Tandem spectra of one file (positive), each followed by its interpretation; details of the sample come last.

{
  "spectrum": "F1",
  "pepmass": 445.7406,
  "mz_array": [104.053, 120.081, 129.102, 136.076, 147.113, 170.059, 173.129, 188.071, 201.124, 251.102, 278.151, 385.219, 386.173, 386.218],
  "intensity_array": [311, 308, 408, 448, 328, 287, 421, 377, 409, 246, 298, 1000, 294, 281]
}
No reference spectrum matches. Formula: undetermined. Fragments with one fitting formula: 147.113 C6H15N2O2+, 129.102 C6H13N2O+, 120.081 C8H10N+. Often a marker: 120.081 (phenylalanine immonium); isomers are possible. Retention 243 s.

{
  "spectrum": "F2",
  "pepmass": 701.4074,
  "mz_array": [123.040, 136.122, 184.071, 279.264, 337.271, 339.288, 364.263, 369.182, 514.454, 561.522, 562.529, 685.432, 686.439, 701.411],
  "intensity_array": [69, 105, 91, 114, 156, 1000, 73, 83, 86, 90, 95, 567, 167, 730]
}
Ion formula probably C42H63KO4P+. Another ion of the same compound would help confirm this. Retention 785 s.

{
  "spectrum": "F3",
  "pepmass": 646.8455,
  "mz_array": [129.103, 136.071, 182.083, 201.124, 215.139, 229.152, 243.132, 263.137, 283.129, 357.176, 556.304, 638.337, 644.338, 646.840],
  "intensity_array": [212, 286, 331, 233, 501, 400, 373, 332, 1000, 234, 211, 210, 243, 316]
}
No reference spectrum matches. Formula: undetermined. Retention 227 s.

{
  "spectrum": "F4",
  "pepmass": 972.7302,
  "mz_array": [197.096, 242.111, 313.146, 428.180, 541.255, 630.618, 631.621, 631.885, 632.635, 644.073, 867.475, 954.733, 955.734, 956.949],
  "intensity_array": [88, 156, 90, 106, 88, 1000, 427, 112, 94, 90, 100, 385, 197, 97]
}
Likely formula C54H101NO13 ([M+H]+, ion C54H102NO13+). Retention 355 s.

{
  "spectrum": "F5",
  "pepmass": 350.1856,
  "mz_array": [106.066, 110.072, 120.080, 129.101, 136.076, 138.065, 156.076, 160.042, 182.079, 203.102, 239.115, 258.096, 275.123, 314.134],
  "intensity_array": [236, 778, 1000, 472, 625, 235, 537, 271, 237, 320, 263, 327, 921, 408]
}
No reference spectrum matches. Formula: undetermined. Fragments with one fitting formula: 156.076 C6H10N3O2+, 138.065 C6H8N3O+, 120.080 C8H10N+. Often a marker: 120.080 (phenylalanine immonium); isomers are possible. Retention 181 s.

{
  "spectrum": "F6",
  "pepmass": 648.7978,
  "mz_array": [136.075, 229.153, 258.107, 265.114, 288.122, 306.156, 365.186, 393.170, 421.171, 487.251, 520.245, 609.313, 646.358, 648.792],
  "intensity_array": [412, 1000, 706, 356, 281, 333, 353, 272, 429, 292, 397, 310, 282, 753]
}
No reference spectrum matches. Formula: undetermined. Fragments with one fitting formula: 136.075 C8H10NO+. Often a marker: 136.075 (tyrosine immonium); isomers are possible. Retention 222 s.

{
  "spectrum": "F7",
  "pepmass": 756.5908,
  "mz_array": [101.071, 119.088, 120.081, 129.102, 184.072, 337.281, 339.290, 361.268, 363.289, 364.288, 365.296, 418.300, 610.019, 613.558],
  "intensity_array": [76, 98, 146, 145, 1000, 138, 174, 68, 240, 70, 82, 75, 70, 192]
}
Ion formula probably C43H83NO7P+. This scan alone may not settle the call. Retention 806 s.

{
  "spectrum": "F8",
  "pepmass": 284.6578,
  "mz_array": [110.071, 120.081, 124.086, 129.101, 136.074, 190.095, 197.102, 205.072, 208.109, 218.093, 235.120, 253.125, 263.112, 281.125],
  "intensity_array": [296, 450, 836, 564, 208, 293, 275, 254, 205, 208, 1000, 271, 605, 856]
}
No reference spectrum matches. Formula: undetermined. Retention 178 s.

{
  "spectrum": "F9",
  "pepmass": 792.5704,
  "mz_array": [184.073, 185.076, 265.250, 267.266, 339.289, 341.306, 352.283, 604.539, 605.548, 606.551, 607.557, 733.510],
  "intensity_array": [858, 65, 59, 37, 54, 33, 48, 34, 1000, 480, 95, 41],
  "annotation": ["C5H15NO4P+", "", "", "", "C21H39O3+", "", "C21H38NO3+", "", "C39H73O4+", "", "", ""]
}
Ion formula probably C42H83NO10P+. The call may need more than this one scan. (p = 0.57). Retention 491 s.

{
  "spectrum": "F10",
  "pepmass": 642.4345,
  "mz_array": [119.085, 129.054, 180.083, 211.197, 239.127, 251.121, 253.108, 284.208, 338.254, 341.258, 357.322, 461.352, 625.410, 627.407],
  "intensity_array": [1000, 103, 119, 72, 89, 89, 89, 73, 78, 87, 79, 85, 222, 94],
  "annotation": ["C9H11+", "C6H9O3+", "", "", "C13H19O4+", "", "", "", "C16H36NO6+", "", "", "", "C38H57O7+", ""]
}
Ion formula probably C38H60NO7+. (p = 0.51). Retention 604 s.

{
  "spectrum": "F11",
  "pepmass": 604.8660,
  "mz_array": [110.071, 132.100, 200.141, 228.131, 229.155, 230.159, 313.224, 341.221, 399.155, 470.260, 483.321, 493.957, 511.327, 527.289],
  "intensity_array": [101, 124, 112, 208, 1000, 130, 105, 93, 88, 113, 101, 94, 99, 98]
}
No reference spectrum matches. Formula: undetermined. Fragments with one fitting formula: 110.071 C5H8N3+. Retention 318 s.

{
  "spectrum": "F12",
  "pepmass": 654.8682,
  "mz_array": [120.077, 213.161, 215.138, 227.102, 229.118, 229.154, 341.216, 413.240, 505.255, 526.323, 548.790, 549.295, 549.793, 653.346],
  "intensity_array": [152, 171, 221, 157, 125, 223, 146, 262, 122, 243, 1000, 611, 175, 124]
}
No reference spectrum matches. Formula: undetermined. Retention 258 s.

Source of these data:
Sample origin: Homo sapiens
Acquired on: maXis
Study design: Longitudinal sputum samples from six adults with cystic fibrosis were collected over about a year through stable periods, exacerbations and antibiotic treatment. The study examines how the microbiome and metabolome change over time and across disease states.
This injection: extract: ethyl acetate and methanol; clinical group: cystic fibrosis; material: sputum; method: Bruker maXis Impact II, C18 reversed-phase LC-MS/MS
Project: Longitudinal CF Sputum Samples
